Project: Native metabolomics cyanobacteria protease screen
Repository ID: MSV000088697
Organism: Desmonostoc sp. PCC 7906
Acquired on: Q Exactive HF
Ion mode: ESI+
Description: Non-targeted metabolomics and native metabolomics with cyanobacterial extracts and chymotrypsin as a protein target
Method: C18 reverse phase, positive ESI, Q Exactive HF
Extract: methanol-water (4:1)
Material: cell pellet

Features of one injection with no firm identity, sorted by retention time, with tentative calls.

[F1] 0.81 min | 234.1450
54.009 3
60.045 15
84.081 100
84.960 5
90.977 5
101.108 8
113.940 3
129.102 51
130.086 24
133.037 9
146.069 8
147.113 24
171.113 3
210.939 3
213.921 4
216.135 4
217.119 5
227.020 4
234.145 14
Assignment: [M+H]+ of C9H19N3O4; probably Seryl-lysine, NCCCCC(NC(=O)C(N)CO)C(=O)O or a near isomer.
Candidates for C9H19N3O4 [M+H]+, with the chance of each: 77% Seryl-lysine, NCCCCC(NC(=O)C(N)CO)C(=O)O; 23% not listed
Fragment ions: m/z 60.045 C2H6NO+ loss of C7H14N2O3; m/z 84.081 C5H10N+ loss of C4H10N2O4; m/z 101.108 C5H13N2+ loss of C4H7NO4; m/z 129.102 C6H13N2O+ loss of C3H7NO3; m/z 130.086 C6H12NO2+ loss of C3H8N2O2; m/z 147.113 C6H15N2O2+ loss of C3H5NO2; m/z 217.119 C9H17N2O4+ loss of NH3; m/z 234.145 C9H20N3O4+ (precursor)

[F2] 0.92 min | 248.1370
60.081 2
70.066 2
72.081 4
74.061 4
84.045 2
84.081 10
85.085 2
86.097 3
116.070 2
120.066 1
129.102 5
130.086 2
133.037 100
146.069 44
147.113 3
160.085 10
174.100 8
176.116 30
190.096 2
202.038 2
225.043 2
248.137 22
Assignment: Likely formula C11H19N3O2 ([M+Na]+, ion C11H19N3NaO2+).
Candidates for C11H19N3O2 [M+Na]+, with the chance of each: 40% 3-(1H-imidazol-5-yl)-2-(pentylamino)propanoic acid, CCCCCNC(Cc1cnc[nH]1)C(=O)O; 60% not listed
Fragment ions: m/z 72.081 C4H10N+ loss of C7H9N2NaO2; m/z 74.061 C3H8NO+ loss of C8H11N2NaO; m/z 84.081 C5H10N+ loss of C6H9N2NaO2; m/z 129.102 C6H13N2O+ loss of C5H6NNaO; m/z 133.037 C5H6N2NaO+ loss of C6H13NO; m/z 146.069 C6H9N3Na+ loss of C5H10O2; m/z 160.085 C7H11N3Na+ loss of C4H8O2; m/z 174.100 C8H13N3Na+ loss of C3H6O2; m/z 176.116 C8H15N3Na+ loss of C3H4O2; m/z 248.137 C11H19N3NaO2+ (precursor)

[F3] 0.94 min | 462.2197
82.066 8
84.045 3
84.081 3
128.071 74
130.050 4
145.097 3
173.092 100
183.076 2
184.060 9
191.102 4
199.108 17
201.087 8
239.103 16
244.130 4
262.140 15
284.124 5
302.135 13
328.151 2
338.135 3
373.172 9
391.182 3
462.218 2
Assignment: [M+H]+ of C18H31N5O9; a weak lead is Ala-gamma-Glu-meso-Dap-Ala, CC(N)C(=O)NC(CCC(=O)NC(CCCC(N)C(=O)O)C(=O)NC(C)C(=O)O)C(=O)O or something close to it.
Candidates for C18H31N5O9 [M+H]+, with the chance of each: 65% Ala-gamma-Glu-meso-Dap-Ala, CC(N)C(=O)NC(CCC(=O)NC(CCCC(N)C(=O)O)C(=O)NC(C)C(=O)O)C(=O)O; 35% not listed
Fragment ions: m/z 82.066 C5H8N+; m/z 128.071 C6H10NO2+; m/z 130.050 C5H8NO3+; m/z 173.092 C7H13N2O3+; m/z 184.060 C8H10NO4+; m/z 199.108 C9H15N2O3+; m/z 201.087 C8H13N2O4+; m/z 239.103 C11H15N2O4+; m/z 244.130 C10H18N3O4+; m/z 262.140 C10H20N3O5+; m/z 284.124 C12H18N3O5+ loss of C6H14N2O4; m/z 462.218 C18H32N5O9+ (precursor)

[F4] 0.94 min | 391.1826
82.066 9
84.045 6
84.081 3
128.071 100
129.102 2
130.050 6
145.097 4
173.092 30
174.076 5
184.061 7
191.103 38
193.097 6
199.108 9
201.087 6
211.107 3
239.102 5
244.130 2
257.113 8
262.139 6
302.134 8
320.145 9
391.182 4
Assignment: [M+H]+ of C15H26N4O8; a weak lead is alanyl-gamma-glutamyl-meso-diaminopimelic acid, CC(N)C(=O)NC(CCC(=O)NC(CCCC(N)C(=O)O)C(=O)O)C(=O)O or something close to it.
Candidates for C15H26N4O8 [M+H]+, with the chance of each: 63% alanyl-gamma-glutamyl-meso-diaminopimelic acid, CC(N)C(=O)NC(CCC(=O)NC(CCCC(N)C(=O)O)C(=O)O)C(=O)O; 37% not listed
Fragment ions: m/z 82.066 C5H8N+; m/z 84.045 C4H6NO+; m/z 128.071 C6H10NO2+; m/z 130.050 C5H8NO3+; m/z 145.097 C6H13N2O2+; m/z 173.092 C7H13N2O3+; m/z 174.076 C7H12NO4+; m/z 184.061 C8H10NO4+; m/z 191.103 C7H15N2O4+; m/z 193.097 C10H13N2O2+ loss of C5H14N2O6; m/z 199.108 C9H15N2O3+ loss of C6H12N2O5; m/z 201.087 C8H13N2O4+ loss of C7H14N2O4; m/z 391.182 C15H27N4O8+ (precursor)

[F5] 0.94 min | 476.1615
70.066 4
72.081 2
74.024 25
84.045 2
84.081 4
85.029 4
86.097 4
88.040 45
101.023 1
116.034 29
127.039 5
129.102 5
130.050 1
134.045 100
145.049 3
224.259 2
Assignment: Low-mass fragments fit 127.039 C6H7O3+, 116.034 C4H6NO3+, 88.040 C3H6NO2+, 74.024 C2H4NO2+. Formula: undetermined. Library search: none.

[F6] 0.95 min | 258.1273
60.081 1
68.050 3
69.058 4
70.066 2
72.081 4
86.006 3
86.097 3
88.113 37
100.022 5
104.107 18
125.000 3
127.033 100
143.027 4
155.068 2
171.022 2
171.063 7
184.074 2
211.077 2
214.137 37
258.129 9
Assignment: Losses from the precursor: CO2 to 214.137. Low-mass fragments fit 104.107 C5H14NO+, 88.113 C5H14N+. Often a marker: 104.107 (choline); isomers are possible. Formula: undetermined. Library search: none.

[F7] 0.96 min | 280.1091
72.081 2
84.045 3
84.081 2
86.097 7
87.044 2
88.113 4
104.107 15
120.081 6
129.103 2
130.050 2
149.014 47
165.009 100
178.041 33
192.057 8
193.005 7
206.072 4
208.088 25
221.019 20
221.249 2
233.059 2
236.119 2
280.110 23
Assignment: Low-mass fragments fit 120.081 C8H10N+, 86.097 C5H12N+. Formula: undetermined. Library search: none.

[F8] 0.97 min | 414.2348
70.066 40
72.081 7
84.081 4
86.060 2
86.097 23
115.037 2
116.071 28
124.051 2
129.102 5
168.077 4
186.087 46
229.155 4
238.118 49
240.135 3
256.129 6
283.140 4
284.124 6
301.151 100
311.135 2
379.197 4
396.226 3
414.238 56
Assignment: Tentative composition C18H32N5O6+.
Fragment ions: m/z 70.066 C4H8N+; m/z 72.081 C4H10N+; m/z 86.097 C5H12N+; m/z 116.071 C5H10NO2+; m/z 129.102 C6H13N2O+; m/z 186.087 C7H12N3O3+; m/z 229.155 C11H21N2O3+ loss of C7H11N3O3; m/z 238.118 C11H16N3O3+ loss of C7H16N2O3; m/z 284.124 C12H18N3O5+ loss of C6H14N2O; m/z 414.238 C18H32N5O6+ (precursor)

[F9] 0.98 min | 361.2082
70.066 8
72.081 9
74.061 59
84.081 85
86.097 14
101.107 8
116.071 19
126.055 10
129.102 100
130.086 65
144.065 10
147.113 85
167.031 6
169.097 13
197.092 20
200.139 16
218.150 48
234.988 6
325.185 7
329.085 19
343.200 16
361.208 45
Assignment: Likely formula C15H28N4O6 ([M+H]+, ion C15H29N4O6+).
Candidates for C15H28N4O6 [M+H]+, with the chance of each: 16% aspartylvalyllysine, CC(C)C(NC(=O)C(N)CC(=O)O)C(=O)NC(CCCCN)C(=O)O; 84% not listed
Fragment ions: m/z 70.066 C4H8N+; m/z 72.081 C4H10N+; m/z 74.061 C3H8NO+; m/z 84.081 C5H10N+; m/z 86.097 C5H12N+; m/z 101.107 C5H13N2+; m/z 116.071 C5H10NO2+; m/z 126.055 C6H8NO2+; m/z 129.102 C6H13N2O+; m/z 130.086 C6H12NO2+; m/z 147.113 C6H15N2O2+; m/z 167.031 C3H7N2O6+ loss of C12H22N2; m/z 169.097 C8H13N2O2+ loss of C7H16N2O4; m/z 218.150 C9H20N3O3+ loss of C6H9NO3; m/z 361.208 C15H29N4O6+ (precursor)

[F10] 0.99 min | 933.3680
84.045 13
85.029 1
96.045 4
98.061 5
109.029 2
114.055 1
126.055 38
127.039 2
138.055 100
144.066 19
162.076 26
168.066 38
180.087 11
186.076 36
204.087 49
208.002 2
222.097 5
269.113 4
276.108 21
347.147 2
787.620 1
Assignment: Tentative composition C36H61N4O24+.
Fragment ions: m/z 84.045 C4H6NO+; m/z 96.045 C5H6NO+; m/z 98.061 C5H8NO+; m/z 126.055 C6H8NO2+; m/z 138.055 C7H8NO2+; m/z 144.066 C6H10NO3+; m/z 162.076 C6H12NO4+; m/z 168.066 C8H10NO3+; m/z 180.087 C6H14NO5+; m/z 186.076 C8H12NO4+; m/z 204.087 C8H14NO5+; m/z 222.097 C8H16NO6+; m/z 276.108 C11H18NO7+

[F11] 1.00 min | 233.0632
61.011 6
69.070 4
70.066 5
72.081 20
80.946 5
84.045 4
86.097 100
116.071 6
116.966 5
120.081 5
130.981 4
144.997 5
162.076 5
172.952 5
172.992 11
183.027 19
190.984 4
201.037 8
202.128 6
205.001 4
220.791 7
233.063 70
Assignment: Low-mass fragments fit 70.066 C4H8N+. Formula: undetermined. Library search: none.

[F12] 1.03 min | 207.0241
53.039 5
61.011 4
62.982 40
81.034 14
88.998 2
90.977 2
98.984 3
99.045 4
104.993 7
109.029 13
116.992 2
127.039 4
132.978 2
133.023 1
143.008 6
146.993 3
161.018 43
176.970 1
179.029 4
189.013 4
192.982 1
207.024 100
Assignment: Losses from the precursor: CH2O2 to 161.018, CH2O2 + H2O to 143.008. Low-mass fragments fit 81.034 C5H5O+, 53.039 C4H5+. Formula: undetermined. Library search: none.

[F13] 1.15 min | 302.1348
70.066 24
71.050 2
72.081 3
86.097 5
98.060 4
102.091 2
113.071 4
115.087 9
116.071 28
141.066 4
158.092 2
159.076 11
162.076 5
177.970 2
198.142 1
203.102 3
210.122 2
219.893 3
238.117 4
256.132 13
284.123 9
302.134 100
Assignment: Likely formula C12H19N3O6 ([M+H]+, ion C12H20N3O6+).
Candidates for C12H19N3O6 [M+H]+, with the chance of each: 9% Gly-Glu-Pro, NCC(=O)NC(CCC(=O)O)C(=O)N1CCCC1C(=O)O; 7% Ala-Asp-Pro, CC(N)C(=O)NC(CC(=O)O)C(=O)N1CCCC1C(=O)O; 6% Asp-Ala-Pro, CC(NC(=O)C(N)CC(=O)O)C(=O)N1CCCC1C(=O)O; 3% CC(NC=O)C(=O)NC(CO)C(=O)N1CCCC1C(=O)O (in silico); 75% not listed
Fragment ions: m/z 70.066 C4H8N+; m/z 71.050 C4H7O+; m/z 72.081 C4H10N+; m/z 86.097 C5H12N+; m/z 98.060 C5H8NO+; m/z 102.091 C5H12NO+; m/z 113.071 C5H9N2O+ loss of C7H11NO5; m/z 115.087 C5H11N2O+ loss of C7H9NO5; m/z 116.071 C5H10NO2+ loss of C7H10N2O4; m/z 141.066 C6H9N2O2+ loss of C6H11NO4; m/z 159.076 C6H11N2O3+ loss of C6H9NO3; m/z 162.076 C6H12NO4+ loss of C6H8N2O2; m/z 203.102 C8H15N2O4+ loss of C4H5NO2; m/z 302.134 C12H20N3O6+ (precursor)

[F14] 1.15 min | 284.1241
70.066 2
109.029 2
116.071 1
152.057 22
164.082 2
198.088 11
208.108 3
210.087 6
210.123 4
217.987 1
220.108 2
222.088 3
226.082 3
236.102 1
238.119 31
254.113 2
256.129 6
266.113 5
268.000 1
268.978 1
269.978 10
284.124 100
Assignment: Tentative composition C12H18N3O5+. Another ion of the same compound would help confirm this.
Fragment ions: m/z 70.066 C4H8N+; m/z 109.029 C6H5O2+ loss of C6H13N3O3; m/z 116.071 C5H10NO2+ loss of C7H8N2O3; m/z 152.057 C4H10NO5+ loss of C8H8N2; m/z 164.082 C8H10N3O+ loss of C4H8O4; m/z 198.088 C8H12N3O3+ loss of C4H6O2; m/z 208.108 C10H14N3O2+ loss of C2H4O3; m/z 210.087 C9H12N3O3+ loss of C3H6O2; m/z 220.108 C11H14N3O2+ loss of CH2O2 + H2O; m/z 222.088 C10H12N3O3+ loss of C2H6O2; m/z 226.082 C9H12N3O4+ loss of C3H6O; m/z 238.119 C11H16N3O3+ loss of CH2O2; m/z 256.129 C11H18N3O4+ loss of CO; m/z 284.124 C12H18N3O5+ (precursor)

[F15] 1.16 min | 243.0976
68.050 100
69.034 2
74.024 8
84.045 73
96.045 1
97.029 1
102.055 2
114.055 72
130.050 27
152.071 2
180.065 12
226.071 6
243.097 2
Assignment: [M+H]+ of C10H14N2O5, probably C#CCC(NC(=O)CCC(N)C(=O)O)C(=O)O.
Candidates for C10H14N2O5 [M+H]+, with the chance of each: 73% C#CCC(NC(=O)CCC(N)C(=O)O)C(=O)O; 27% not listed
Fragment ions: m/z 68.050 C4H6N+ loss of C6H9NO5; m/z 74.024 C2H4NO2+ loss of C8H11NO3; m/z 84.045 C4H6NO+ loss of C6H9NO4; m/z 114.055 C5H8NO2+ loss of C5H7NO3; m/z 130.050 C5H8NO3+ loss of C5H7NO2; m/z 180.065 C9H10NO3+ loss of CH5NO2; m/z 226.071 C10H12NO5+ loss of NH3; m/z 243.097 C10H15N2O5+ (precursor)

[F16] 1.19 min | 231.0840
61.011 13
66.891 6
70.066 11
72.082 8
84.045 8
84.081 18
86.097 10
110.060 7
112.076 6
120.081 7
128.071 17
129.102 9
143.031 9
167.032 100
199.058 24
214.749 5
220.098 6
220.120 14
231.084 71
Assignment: Losses from the precursor: CH4O to 199.058. Low-mass fragments fit 128.071 C6H10NO2+, 112.076 C6H10NO+, 110.060 C6H8NO+, 84.081 C5H10N+, 84.045 C4H6NO+, 70.066 C4H8N+. Often a marker: 84.081 (lysine or pipecolate immonium); isomers are possible. Formula: undetermined. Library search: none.

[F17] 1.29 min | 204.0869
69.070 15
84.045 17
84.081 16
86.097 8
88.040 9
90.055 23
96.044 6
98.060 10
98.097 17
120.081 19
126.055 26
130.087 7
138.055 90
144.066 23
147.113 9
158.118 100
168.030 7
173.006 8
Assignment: Ion formula C8H14NO5+; adduct and structure open.
Candidates, with the chance of each: 30% N-acetylglucosamine, CC(=O)NC1C(O)OC(CO)C(O)C1O as [M+H-H2O]+; 17% CC(=O)NC1C2OCC(O2)C(O)C1O as [M+H]+; 4% 2-Acetamidoglucal, CC(=O)NC1=COC(CO)C(O)C1O as [M+H]+; 3% CC1=NC2C(O1)OC(CO)C(O)C2O as [M+H]+; 46% not listed
Fragment ions: m/z 69.070 C5H9+ loss of C3H5NO5; m/z 84.045 C4H6NO+ loss of C4H8O4; m/z 84.081 C5H10N+ loss of C3H4O5; m/z 86.097 C5H12N+ loss of C3H2O5; m/z 88.040 C3H6NO2+ loss of C5H8O3; m/z 90.055 C3H8NO2+ loss of C5H6O3; m/z 96.044 C5H6NO+ loss of C3H8O4; m/z 98.060 C5H8NO+ loss of C3H6O4; m/z 98.097 C6H12N+ loss of C2H2O5; m/z 126.055 C6H8NO2+ loss of C2H6O3; m/z 130.087 C6H12NO2+ loss of C2H2O3; m/z 138.055 C7H8NO2+ loss of CH6O3; m/z 144.066 C6H10NO3+ loss of C2H4O2

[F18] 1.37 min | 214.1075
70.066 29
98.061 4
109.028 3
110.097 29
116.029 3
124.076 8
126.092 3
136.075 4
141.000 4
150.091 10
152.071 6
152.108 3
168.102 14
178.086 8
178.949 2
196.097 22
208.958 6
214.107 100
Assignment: Likely formula C10H15NO4 ([M+H]+, ion C10H16NO4+).
Fragment ions: m/z 70.066 C4H8N+ loss of C6H8O4; m/z 98.061 C5H8NO+ loss of C5H8O3; m/z 109.028 C6H5O2+ loss of C4H11NO2; m/z 110.097 C7H12N+ loss of C3H4O4; m/z 124.076 C7H10NO+ loss of C3H6O3; m/z 126.092 C7H12NO+ loss of C3H4O3; m/z 136.075 C8H10NO+ loss of C2H6O3; m/z 150.091 C9H12NO+ loss of CH2O2 + H2O; m/z 152.071 C8H10NO2+ loss of C2H6O2; m/z 152.108 C9H14NO+ loss of CH2O3; m/z 168.102 C9H14NO2+ loss of CH2O2; m/z 178.086 C10H12NO2+ loss of 2 H2O; m/z 196.097 C10H14NO3+ loss of H2O; m/z 214.107 C10H16NO4+ (precursor)

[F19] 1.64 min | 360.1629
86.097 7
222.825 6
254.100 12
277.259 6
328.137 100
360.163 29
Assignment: Losses from the precursor: CH4O to 328.137. Low-mass fragments fit 86.097 C5H12N+. Formula candidates: C20H26NO3S+, score 0.36. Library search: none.

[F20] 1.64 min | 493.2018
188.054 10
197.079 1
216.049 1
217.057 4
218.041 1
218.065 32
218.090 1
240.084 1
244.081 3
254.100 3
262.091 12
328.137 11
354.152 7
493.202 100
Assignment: Formula: undetermined. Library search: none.

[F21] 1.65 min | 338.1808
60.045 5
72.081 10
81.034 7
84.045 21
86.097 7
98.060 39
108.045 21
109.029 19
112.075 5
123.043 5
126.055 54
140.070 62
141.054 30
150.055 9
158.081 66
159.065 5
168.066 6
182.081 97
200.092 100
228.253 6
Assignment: Low-mass fragments fit 168.066 C8H10NO3+, 158.081 C7H12NO3+, 126.055 C6H8NO2+, 109.029 C6H5O2+, 108.045 C6H6NO+, 98.060 C5H8NO+, 84.045 C4H6NO+, 81.034 C5H5O+, 72.081 C4H10N+. Often a marker: 84.045 (glutamate or glutamine fragment); isomers are possible. Formula: undetermined. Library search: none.

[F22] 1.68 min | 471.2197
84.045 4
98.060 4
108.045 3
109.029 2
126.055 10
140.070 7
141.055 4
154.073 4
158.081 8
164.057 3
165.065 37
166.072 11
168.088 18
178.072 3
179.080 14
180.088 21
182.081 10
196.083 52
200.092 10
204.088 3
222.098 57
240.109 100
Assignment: Low-mass fragments fit 168.088 C6H10N5O+, 158.081 C7H12NO3+, 126.055 C6H8NO2+. Formula: undetermined. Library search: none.
